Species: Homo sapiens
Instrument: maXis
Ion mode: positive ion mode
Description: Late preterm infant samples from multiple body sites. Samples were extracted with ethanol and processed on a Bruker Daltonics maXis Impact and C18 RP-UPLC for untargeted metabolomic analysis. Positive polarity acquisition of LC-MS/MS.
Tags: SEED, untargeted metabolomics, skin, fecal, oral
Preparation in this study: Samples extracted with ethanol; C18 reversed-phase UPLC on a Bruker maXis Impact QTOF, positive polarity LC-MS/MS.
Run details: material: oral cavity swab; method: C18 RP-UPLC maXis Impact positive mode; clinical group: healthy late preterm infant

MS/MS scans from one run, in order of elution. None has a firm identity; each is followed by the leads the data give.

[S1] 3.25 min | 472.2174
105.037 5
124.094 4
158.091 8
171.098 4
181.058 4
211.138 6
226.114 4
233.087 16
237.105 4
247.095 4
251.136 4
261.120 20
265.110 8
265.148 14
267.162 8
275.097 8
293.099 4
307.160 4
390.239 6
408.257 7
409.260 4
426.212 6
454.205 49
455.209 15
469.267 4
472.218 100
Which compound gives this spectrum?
Precursor loses H2O to 454.205, CH2O2 to 426.212. Ranked ion formulas (unconfirmed): C26H34NO5S+ 0.26.

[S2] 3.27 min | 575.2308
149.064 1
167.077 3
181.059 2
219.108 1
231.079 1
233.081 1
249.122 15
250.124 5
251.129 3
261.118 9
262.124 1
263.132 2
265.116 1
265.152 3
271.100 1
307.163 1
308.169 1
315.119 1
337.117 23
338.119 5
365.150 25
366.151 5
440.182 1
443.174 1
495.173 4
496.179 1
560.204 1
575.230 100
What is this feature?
Tentative composition C31H36NaO9+. This scan alone may not settle the call. Confidence 0.74.
Peaks: 337.117 C22H18NaO2+; 365.150 C24H22NaO2+; 443.174 C24H27O8+; 575.230 C31H36NaO9+ (precursor)

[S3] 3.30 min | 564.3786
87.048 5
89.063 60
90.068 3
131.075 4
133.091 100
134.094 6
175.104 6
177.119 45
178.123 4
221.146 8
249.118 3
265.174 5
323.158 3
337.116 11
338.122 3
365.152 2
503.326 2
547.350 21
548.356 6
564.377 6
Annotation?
Tentative composition C28H54NO10+. The call may need more than this one scan. Some main peaks are unassigned, so the spectrum may be mixed.
